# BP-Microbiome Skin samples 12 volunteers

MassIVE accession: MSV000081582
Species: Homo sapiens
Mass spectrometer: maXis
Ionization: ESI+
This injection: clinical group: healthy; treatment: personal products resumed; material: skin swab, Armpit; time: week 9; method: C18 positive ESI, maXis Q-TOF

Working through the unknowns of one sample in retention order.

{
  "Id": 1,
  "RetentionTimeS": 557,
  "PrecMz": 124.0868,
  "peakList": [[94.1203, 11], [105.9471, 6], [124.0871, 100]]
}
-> Ion formula C6H10N3+; adduct and structure open. A better scan would help confirm this.

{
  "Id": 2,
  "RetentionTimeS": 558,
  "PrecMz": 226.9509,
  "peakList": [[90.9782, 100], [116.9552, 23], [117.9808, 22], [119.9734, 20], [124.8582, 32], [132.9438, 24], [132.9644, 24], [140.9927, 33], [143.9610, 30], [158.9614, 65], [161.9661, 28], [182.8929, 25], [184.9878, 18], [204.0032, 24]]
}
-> Likely inorganic or metal-containing ion. A better scan would help confirm this.

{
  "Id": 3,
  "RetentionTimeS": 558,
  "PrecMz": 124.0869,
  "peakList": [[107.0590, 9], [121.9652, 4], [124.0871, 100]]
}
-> Ion C6H10N3+, likely [M+H]+ of C6H9N3; structure open. A better scan would help confirm this.
Structure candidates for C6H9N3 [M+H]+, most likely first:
  2-amino-4,6-dimethylpyrimidine, Cc1cc(C)nc(N)n1, p=0.41
  2,5-dimethylpyrimidin-4-amine, Cc1ncc(C)c(N)n1, p=0.04
  none of these, p=0.55
Annotated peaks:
  107.0590 = C6H7N2+ loss of NH3
  124.0871 = C6H10N3+ precursor

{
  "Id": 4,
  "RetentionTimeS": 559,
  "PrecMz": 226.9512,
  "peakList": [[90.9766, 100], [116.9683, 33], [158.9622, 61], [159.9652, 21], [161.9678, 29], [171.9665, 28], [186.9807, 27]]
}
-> Likely inorganic or metal-containing ion.

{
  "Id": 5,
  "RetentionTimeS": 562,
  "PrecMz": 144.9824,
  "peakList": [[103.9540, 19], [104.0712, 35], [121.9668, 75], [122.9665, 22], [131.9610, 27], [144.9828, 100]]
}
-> Ion formula probably C5H2N2NaS+. A better scan would help confirm this. Much of the strong signal is not assigned to this ion.

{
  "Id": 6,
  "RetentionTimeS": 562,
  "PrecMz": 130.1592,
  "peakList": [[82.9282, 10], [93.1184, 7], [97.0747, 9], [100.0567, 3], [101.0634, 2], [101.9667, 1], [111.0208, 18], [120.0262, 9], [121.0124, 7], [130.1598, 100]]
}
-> Ion formula probably C8H20N+.

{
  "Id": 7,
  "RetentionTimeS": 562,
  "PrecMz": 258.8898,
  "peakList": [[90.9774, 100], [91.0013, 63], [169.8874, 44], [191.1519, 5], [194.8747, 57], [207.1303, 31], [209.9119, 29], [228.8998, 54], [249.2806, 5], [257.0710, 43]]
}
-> Likely inorganic or metal-containing ion. A better scan would help confirm this.

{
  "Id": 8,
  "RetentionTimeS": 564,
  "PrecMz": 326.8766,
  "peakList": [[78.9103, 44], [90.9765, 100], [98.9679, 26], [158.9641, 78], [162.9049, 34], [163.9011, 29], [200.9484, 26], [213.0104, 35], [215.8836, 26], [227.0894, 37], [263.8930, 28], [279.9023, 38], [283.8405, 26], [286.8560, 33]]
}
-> Likely salt cluster ion: C2H4O4Cl2F3Na3K+. A better scan would help confirm this.

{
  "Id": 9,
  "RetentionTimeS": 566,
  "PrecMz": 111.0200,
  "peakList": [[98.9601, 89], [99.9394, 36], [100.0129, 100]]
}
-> Ion formula probably C2H8O3P+. A better scan would help confirm this. Much of the strong signal is not assigned to this ion.

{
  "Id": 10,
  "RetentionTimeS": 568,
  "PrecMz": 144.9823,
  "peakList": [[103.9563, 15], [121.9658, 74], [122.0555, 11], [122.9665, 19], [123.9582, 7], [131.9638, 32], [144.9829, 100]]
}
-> Likely inorganic or metal-containing ion.

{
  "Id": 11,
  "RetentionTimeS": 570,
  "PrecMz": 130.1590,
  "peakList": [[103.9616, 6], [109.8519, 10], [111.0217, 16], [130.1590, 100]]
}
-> Ion formula probably C8H20N+.

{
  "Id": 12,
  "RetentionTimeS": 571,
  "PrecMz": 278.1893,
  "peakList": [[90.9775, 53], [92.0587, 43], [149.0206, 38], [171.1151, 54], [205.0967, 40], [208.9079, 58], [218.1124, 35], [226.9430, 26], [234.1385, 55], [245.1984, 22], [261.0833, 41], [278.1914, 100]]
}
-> Ion formula probably C20H24N+. A better scan would help confirm this. Much of the strong signal is not assigned to this ion.

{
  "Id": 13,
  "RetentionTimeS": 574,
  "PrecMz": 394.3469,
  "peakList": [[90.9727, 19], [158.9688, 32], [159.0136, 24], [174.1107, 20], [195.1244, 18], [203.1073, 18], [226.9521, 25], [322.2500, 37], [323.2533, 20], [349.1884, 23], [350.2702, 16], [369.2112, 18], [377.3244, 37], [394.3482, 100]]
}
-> Ion formula C28H44N+; adduct and structure open. A better scan would help confirm this. Much of the strong signal is not assigned to this ion.

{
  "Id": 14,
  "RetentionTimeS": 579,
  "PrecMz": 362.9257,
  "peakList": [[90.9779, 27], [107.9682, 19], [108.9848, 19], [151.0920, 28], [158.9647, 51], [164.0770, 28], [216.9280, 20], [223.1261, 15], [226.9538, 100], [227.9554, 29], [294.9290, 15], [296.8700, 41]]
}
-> Likely inorganic or metal-containing ion. A better scan would help confirm this.

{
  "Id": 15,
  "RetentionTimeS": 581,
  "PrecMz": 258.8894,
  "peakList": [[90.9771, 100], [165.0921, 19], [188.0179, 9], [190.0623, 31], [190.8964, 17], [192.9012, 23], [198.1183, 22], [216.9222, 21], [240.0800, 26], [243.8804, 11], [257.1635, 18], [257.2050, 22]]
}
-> Ion formula probably C7H3Cl4O2+. A better scan would help confirm this. Much of the strong signal is not assigned to this ion.

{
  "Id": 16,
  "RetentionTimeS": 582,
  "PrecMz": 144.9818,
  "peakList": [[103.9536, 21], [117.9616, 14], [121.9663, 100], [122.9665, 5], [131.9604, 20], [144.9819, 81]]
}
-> Likely inorganic or metal-containing ion.

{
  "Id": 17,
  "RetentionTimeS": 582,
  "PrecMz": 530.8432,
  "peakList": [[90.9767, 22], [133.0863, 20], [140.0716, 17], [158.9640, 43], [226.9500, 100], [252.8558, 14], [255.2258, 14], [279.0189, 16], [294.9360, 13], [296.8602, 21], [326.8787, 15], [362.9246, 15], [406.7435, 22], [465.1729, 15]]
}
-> Low-mass fragments fit 140.0716 C7H10NO2+. No confident formula. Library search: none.

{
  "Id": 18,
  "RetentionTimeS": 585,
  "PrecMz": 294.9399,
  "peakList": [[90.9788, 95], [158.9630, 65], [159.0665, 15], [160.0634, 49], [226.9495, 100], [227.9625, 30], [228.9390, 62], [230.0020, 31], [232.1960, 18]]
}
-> Likely inorganic or metal-containing ion.

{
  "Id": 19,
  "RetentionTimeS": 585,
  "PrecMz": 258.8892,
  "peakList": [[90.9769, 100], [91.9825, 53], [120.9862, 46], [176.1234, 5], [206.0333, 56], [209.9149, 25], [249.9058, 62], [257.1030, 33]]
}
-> Ion formula probably C7H3Cl4O2+. A better scan would help confirm this. Much of the strong signal is not assigned to this ion.

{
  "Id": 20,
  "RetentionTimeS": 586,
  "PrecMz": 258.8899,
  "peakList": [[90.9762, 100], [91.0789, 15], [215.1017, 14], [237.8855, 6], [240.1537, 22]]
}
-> Ion formula probably C7H3Cl4O2+. A better scan would help confirm this. Much of the strong signal is not assigned to this ion.

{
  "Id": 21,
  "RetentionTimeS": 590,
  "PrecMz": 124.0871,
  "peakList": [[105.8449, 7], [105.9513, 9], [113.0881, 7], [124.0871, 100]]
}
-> Ion formula C6H10N3+; adduct and structure open. A better scan would help confirm this.

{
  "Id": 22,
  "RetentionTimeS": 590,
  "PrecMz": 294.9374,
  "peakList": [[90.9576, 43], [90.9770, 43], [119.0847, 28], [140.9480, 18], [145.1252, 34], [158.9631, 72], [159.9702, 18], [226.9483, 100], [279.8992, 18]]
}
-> Likely inorganic or metal-containing ion.

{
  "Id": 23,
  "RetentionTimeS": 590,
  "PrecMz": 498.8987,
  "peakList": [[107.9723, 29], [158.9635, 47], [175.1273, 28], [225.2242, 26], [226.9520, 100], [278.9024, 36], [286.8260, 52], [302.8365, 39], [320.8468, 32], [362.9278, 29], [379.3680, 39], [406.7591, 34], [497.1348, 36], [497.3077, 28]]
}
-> Likely inorganic or metal-containing ion. A better scan would help confirm this.

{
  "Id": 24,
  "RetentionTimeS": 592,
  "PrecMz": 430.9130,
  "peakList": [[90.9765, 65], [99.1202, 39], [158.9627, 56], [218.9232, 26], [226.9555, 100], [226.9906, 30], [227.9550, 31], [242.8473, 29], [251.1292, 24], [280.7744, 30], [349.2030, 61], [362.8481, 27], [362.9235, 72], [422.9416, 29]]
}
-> Likely inorganic or metal-containing ion. A better scan would help confirm this.

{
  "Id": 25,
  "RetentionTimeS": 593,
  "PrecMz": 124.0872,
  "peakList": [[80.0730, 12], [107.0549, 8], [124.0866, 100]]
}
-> Ion formula C6H10N3+; adduct and structure open. A better scan would help confirm this.

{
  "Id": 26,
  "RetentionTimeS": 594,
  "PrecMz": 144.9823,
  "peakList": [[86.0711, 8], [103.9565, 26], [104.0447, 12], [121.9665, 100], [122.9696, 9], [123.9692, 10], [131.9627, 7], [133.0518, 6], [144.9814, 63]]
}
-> Likely inorganic or metal-containing ion.

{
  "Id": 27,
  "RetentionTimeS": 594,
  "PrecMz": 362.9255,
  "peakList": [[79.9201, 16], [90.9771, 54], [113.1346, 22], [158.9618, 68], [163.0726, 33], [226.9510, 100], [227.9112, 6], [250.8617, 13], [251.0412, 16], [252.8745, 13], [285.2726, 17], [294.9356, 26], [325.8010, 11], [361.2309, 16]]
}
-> Likely inorganic or metal-containing ion.

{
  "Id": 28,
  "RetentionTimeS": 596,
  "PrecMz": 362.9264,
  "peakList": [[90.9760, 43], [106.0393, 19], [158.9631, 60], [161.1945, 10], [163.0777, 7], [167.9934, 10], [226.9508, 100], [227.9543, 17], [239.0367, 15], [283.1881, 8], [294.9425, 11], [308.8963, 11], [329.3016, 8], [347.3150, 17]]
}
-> Likely inorganic or metal-containing ion.

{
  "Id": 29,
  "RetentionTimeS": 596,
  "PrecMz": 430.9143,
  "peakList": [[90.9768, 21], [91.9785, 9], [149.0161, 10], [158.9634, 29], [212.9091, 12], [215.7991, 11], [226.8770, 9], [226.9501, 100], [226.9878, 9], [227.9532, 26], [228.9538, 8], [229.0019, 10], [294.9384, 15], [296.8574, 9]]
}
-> Likely inorganic or metal-containing ion.
